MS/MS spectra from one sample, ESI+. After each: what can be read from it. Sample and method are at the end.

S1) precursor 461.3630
111.9273, 5; 111.9301, 5; 149.0236, 100 "C8H5O3+"; 222.9776, 10; 306.9887, 6; 352.1856, 6; 359.9982, 7; 450.4847, 7; 461.3619, 16 "C29H49O4+ precursor"
Assignment: Best ion formula, uncertain: C29H49O4+. Likely class: Benzene and substituted derivatives. It comes off at 4864 s.
Possible structures for C29H48O4 [M+H]+ (probability): 1-O-decyl 2-O-undecyl benzene-1,2-dicarboxylate, CCCCCCCCCCCOC(=O)c1ccccc1C(=O)OCCCCCCCCCC 17%; 1-O-decyl 2-O-(9-methyldecyl) benzene-1,2-dicarboxylate, CCCCCCCCCCOC(=O)c1ccccc1C(=O)OCCCCCCCCC(C)C 6%; 1-O-hexadecyl 2-O-(3-methylbutyl) benzene-1,2-dicarboxylate, CCCCCCCCCCCCCCCCOC(=O)c1ccccc1C(=O)OCCC(C)C 5%; 2-O-(8-methylnonyl) 1-O-undecyl benzene-1,2-dicarboxylate, CCCCCCCCCCCOC(=O)c1ccccc1C(=O)OCCCCCCCC(C)C 4%; 2-O-hexan-3-yl 1-O-pentadecyl benzene-1,2-dicarboxylate, CCCCCCCCCCCCCCCOC(=O)c1ccccc1C(=O)OC(CC)CCC 4%; none of these 64%

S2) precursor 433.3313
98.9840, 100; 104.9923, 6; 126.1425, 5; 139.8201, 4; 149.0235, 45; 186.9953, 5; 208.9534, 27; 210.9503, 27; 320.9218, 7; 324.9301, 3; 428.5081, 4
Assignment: Best ion formula, uncertain: C27H45O4+. This scan alone may not settle the call. Some main peaks are unassigned, so the spectrum may be mixed. It comes off at 4866 s.

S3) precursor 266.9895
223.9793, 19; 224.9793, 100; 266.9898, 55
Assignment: Reads as inorganic or metal-containing ion. It comes off at 4872 s.

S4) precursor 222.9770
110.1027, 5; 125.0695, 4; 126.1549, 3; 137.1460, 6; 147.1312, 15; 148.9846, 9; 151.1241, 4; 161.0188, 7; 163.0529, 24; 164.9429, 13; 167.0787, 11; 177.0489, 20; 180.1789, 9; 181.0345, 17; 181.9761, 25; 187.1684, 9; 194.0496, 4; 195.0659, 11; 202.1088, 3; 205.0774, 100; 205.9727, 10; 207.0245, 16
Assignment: Reads as inorganic or metal-containing ion. This scan alone may not settle the call. It comes off at 4878 s.

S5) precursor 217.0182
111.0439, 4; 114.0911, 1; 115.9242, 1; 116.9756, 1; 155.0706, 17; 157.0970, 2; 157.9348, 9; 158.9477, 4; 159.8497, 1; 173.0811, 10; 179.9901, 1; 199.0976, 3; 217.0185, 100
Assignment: Fragments with one fitting formula: 111.0439 C6H7O2+. It comes off at 4881 s.

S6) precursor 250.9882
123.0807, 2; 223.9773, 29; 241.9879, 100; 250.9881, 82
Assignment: Reads as inorganic or metal-containing ion. It comes off at 4883 s.

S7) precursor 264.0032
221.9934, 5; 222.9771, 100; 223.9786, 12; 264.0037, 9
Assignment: Reads as inorganic or metal-containing ion. It comes off at 4904 s.

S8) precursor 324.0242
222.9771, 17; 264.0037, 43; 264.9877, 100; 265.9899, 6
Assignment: Precursor loses C2H4O2 to 264.0037. Formula candidates: C11H12NNaO7P+ 0.25; C6H16NO10P2+ 0.09. It comes off at 4908 s.

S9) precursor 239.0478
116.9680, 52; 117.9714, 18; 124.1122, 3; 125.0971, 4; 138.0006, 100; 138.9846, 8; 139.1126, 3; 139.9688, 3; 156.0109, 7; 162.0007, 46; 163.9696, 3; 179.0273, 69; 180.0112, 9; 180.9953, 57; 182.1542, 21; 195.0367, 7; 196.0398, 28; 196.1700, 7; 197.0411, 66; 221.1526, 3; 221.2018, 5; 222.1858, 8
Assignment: Reads as inorganic or metal-containing ion. This scan alone may not settle the call. It comes off at 4920 s.

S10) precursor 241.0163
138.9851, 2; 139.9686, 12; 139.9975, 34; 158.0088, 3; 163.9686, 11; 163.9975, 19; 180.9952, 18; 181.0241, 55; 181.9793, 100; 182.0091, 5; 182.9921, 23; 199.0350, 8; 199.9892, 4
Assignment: Probably not a sample metabolite as such: calcium adduct ion, CaC4H13N2O5S+. It comes off at 4921 s.

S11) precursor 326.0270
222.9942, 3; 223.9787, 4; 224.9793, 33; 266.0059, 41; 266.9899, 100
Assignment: Precursor loses C2H4O2 to 266.0059. Formula candidates: C14H7F3NO5+ 0.33. It comes off at 4923 s.

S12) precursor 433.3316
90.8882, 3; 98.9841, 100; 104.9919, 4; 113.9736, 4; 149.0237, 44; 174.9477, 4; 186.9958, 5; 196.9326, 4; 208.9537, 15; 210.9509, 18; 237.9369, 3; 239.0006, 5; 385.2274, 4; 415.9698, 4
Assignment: Best ion formula, uncertain: C27H45O4+. This scan alone may not settle the call. Some main peaks are unassigned, so the spectrum may be mixed. It comes off at 4927 s.

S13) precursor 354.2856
103.0753, 100 "C5H11O2+"; 119.0705, 4; 163.1333, 8 "C8H19O3+"; 266.9998, 3; 285.0102, 6
Assignment: Best ion formula, uncertain: C17H40NO6+. Likely class: Organooxygen compounds. It comes off at 4928 s.
Possible structures for C17H36O6 [M+NH4]+ (probability): CCCCOCCOCCOCOCCOCCOCCCC 47%; none of these 53%

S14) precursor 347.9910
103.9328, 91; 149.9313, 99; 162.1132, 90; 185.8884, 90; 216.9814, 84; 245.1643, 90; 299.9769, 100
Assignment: Reads as inorganic or metal-containing ion. It comes off at 4930 s.

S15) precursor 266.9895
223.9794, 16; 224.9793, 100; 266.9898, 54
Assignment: Reads as inorganic or metal-containing ion. It comes off at 4933 s.

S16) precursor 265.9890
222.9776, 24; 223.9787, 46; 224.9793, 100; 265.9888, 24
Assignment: Reads as inorganic or metal-containing ion. It comes off at 4936 s.

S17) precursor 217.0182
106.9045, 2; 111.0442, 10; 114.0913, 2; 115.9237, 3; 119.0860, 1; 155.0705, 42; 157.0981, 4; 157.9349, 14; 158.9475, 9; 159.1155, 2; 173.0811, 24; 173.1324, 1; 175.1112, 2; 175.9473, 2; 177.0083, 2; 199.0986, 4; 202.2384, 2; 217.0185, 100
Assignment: Fragments with one fitting formula: 111.0442 C6H7O2+. It comes off at 4944 s.

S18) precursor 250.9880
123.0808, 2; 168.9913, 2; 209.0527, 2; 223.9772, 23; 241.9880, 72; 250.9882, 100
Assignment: Reads as inorganic or metal-containing ion. It comes off at 4945 s.

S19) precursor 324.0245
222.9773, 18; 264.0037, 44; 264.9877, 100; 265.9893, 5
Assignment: Precursor loses C2H4O2 to 264.0037. Formula candidates: C11H12NNaO7P+ 0.27; C6H16NO10P2+ 0.11. It comes off at 4967 s.

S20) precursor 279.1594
95.0068, 19; 104.9480, 19; 123.0821, 22; 149.0238, 100 "C8H5O3+"; 244.7759, 18
Assignment: Tentatively Dibutyl phthalate, CCCCOC(=O)c1ccccc1C(=O)OCCCC or a related isomer (C16H22O4, [M+H]+). Likely class: Benzene and substituted derivatives. It comes off at 4978 s.
Possible structures for C16H22O4 [M+H]+ (probability): Dibutyl phthalate, CCCCOC(=O)c1ccccc1C(=O)OCCCC 34%; Diisobutyl phthalate, CC(C)COC(=O)c1ccccc1C(=O)OCC(C)C 5%; Octyl hydrogen phthalate, CCCCCCCCOC(=O)c1ccccc1C(=O)O 4%; none of these 57%

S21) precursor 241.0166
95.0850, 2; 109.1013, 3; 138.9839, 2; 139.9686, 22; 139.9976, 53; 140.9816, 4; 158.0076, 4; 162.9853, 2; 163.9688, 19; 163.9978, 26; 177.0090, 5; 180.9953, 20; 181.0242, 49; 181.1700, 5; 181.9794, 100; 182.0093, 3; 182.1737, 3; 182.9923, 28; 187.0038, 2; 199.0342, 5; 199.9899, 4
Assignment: Probably not a sample metabolite as such: calcium adduct ion, CaC4H13N2O5S+. It comes off at 4982 s.

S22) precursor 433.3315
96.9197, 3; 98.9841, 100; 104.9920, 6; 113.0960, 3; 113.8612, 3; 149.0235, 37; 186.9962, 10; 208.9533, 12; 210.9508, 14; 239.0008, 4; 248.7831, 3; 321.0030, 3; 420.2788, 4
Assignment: Best ion formula, uncertain: C27H45O4+. This scan alone may not settle the call. Some main peaks are unassigned, so the spectrum may be mixed. It comes off at 4990 s.

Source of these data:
Organism: Homo sapiens
MS platform: LTQ Orbitrap Velos
Preparation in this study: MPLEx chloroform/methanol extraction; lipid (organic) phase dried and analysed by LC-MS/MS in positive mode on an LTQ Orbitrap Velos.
This injection: time: 0 hours; material: Calu-3 2B4 cells; method: lipidomics, positive mode; treatment: MERS-CoV delta16 mutant infection
Project: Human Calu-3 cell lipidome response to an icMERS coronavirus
